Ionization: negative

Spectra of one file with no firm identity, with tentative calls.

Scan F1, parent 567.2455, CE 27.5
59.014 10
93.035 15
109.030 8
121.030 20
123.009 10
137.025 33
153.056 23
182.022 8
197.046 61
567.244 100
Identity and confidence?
Assigned ions: 197.046 C9H9O5-, 153.056 C8H9O3-, 137.025 C7H5O3-. Ion formula probably C28H39O12-. Estimated probability 0.82.

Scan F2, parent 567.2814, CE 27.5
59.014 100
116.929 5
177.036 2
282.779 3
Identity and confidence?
Ion formula probably C29H43O11-. Estimated probability 0.52.

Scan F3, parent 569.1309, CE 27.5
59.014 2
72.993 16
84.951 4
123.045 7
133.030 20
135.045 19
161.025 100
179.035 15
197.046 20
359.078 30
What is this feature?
Small ions: 123.045 C7H7O2-, 72.993 C2HO3-. Formula candidates: C28H25O13-, score 0.84. If right, neutral C28H26O13, [M-H]-.

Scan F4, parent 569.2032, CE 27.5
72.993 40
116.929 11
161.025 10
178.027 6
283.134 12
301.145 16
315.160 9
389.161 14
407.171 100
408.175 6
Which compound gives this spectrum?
Small ions: 72.993 C2HO3-. Formula candidates: C30H33O11-, score 0.87. If right, neutral C30H34O11, [M-H]-.

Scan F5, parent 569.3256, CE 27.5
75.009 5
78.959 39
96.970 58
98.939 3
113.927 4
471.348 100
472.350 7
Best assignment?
Mass differences fit H3PO4 to 471.348. Ion formula probably C30H50O8P-. Estimated probability 0.67.

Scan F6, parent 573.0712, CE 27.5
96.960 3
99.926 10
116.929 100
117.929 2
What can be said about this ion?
Reads as inorganic or metal-containing ion. Estimated probability 0.65.

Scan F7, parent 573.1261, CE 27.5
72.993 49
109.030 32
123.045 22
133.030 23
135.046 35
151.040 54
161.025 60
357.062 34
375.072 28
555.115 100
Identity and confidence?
Main product ions: 555.115 C27H23O13-, 161.025 C9H5O3-, 151.040 C8H7O3-. Ion formula probably C27H25O14-. Estimated probability 0.81.

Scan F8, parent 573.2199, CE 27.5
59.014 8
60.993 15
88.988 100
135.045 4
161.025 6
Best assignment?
Formula candidates: C26H37O14-, score 0.64; C37H34O4P-, score 0.15. Under C26H37O14-: fragments: 88.988 C2HO4-, 60.993 CHO3-.

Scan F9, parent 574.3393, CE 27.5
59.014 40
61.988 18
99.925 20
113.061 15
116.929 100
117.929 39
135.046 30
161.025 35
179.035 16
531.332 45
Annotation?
Small ions: 113.061 C6H9O2-, 59.014 C2H3O2-.

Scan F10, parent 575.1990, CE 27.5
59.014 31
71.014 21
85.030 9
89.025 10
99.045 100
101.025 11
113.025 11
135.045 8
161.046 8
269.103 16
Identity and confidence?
Ion formula probably C25H35O15-. Estimated probability 0.60.

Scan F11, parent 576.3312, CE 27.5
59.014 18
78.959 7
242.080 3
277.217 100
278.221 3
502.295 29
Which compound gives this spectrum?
Likely formula C26H48NO7P ([M+CH3COO]-, ion C28H51NO9P-). Estimated probability 0.85.

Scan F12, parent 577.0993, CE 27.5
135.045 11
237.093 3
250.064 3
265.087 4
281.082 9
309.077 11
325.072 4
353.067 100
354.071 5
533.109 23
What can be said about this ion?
Mass differences fit CO2 to 533.109. Ion formula probably C29H21O13-. Estimated probability 0.84.

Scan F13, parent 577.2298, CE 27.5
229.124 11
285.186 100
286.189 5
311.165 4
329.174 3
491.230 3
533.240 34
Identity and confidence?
Mass differences fit CO2 to 533.240. Ion formula probably C29H37O12-. Estimated probability 0.81.

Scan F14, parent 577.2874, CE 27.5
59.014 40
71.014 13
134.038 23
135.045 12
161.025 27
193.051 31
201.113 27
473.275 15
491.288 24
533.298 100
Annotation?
Mass differences fit CO2 to 533.298, C3H2O3 to 491.288. Small ions: 71.014 C3H3O2-, 59.014 C2H3O2-. Formula candidates: C27H45O13-, score 0.76.

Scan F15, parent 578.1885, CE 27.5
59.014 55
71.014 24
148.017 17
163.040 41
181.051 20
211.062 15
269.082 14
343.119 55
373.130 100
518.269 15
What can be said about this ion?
Ion formula probably C27H32NO13-. Estimated probability 0.80.

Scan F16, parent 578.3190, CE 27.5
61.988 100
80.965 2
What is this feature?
Formula candidates: C27H48NO12-, score 0.48; C28H52NO7S2-, score 0.10.

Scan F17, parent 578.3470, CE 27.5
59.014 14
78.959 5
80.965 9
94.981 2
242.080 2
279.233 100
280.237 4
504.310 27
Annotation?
A weak lead: LPC 18:2, C26H50NO7P, [M+CH3COO]-. Estimated probability 0.50.

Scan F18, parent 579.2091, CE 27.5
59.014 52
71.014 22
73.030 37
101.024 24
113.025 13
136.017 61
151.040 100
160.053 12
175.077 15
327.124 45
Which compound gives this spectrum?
Ion formula probably C28H35O13-. Estimated probability 0.84.

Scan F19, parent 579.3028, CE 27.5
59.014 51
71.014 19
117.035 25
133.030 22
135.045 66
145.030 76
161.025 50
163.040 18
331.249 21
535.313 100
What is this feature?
Mass differences fit CO2 to 535.313. Ion formula probably C27H47O13-. Estimated probability 0.51.

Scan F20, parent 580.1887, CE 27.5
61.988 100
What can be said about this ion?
Ion formula probably C30H32Cl2N5O3-. Estimated probability 0.51.

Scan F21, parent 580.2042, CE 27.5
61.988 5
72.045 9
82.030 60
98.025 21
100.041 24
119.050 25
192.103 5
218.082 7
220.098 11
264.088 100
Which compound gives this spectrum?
Small ions: 100.041 C4H6NO2-, 98.025 C4H4NO2-, 82.030 C4H4NO-, 72.045 C3H6NO-. Formula candidates: C27H34NO13-, score 0.90. If right, neutral C27H35NO13, [M-H]-.

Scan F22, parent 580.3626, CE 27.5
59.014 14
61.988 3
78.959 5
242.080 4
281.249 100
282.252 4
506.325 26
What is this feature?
A weak lead: LPC 18:1, C26H52NO7P, [M+CH3COO]-. Estimated probability 0.58.

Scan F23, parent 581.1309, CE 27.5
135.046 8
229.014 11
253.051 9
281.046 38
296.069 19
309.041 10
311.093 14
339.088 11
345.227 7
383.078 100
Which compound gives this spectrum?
Fragments: 383.078 C20H15O8-, 339.088 C19H15O6-, 311.093 C18H15O5-, 281.046 C16H9O5-. Ion formula probably C29H25O13-. Estimated probability 0.69.

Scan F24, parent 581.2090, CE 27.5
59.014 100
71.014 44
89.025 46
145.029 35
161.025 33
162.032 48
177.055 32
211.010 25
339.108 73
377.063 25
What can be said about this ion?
Small ions: 89.025 C3H5O3-, 71.014 C3H3O2-, 59.014 C2H3O2-. Possible markers: 89.025 (lactate).

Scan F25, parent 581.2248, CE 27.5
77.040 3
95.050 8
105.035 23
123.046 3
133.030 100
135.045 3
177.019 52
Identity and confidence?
Small ions: 95.050 C6H7O-. Formula candidates: C28H37O13-, score 0.84. If right, neutral C28H38O13, [M-H]-.

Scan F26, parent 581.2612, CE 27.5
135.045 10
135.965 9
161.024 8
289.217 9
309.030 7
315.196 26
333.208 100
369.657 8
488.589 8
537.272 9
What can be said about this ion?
Ion formula probably C29H41O12-. Estimated probability 0.64.

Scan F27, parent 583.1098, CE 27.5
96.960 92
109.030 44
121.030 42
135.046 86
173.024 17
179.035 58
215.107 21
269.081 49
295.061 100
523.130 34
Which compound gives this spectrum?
Fragment formulas: 295.061 C17H11O5-, 135.046 C8H7O2-. Ion formula probably C28H23O14-. Estimated probability 0.87.

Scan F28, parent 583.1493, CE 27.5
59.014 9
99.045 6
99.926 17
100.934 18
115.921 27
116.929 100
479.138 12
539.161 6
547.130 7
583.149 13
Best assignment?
Small ions: 99.045 C5H7O2-, 59.014 C2H3O2-.

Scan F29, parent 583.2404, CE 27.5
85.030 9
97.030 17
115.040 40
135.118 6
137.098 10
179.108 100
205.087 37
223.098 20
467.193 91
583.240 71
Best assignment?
Ion formula probably C28H39O13-. Estimated probability 0.84.

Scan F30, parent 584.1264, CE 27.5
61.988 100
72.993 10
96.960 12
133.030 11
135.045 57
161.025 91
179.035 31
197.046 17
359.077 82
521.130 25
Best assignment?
Small ions: 72.993 C2HO3-.

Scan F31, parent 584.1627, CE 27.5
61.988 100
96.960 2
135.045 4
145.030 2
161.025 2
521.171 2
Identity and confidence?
Formula candidates: C26H34NO10S2-, score 0.42.

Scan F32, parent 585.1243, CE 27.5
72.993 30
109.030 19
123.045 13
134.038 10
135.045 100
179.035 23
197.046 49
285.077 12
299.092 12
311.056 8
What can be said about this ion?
Tentatively COC(=O)C(Cc1ccc(O)c(O)c1)OC(=O)C=CC1=CC(C(=O)O)C(c2ccc(O)c(O)c2)C(C(=O)O)C1C(=O)O or a related isomer (C28H26O14, [M-H]-). Estimated probability 0.50.

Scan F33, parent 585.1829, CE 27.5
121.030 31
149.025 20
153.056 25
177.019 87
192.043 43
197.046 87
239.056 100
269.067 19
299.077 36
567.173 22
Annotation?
Mass differences fit H2O to 567.173. Tentatively COc1cc(C(=O)OCC2OC(OC(CO)C(O)c3cc(OC)c(O)c(OC)c3)C(O)C(O)C2O)cc(OC)c1O or a related isomer (C26H34O15, [M-H]-). Estimated probability 0.51.
Chance of each structure for C26H34O15 [M-H]-: 0.29 COc1cc(C(=O)OCC2OC(OC(CO)C(O)c3cc(OC)c(O)c(OC)c3)C(O)C(O)C2O)cc(OC)c1O; 0.71 not listed

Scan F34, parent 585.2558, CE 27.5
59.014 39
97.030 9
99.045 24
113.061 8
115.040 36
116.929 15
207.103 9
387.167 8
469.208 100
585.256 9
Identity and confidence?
Fragments: 469.208 C23H33O10-, 207.103 C12H15O3-, 115.040 C5H7O3-, 99.045 C5H7O2-, 97.030 C5H5O2-, 59.014 C2H3O2-. Ion formula probably C28H41O13-. Estimated probability 0.61.
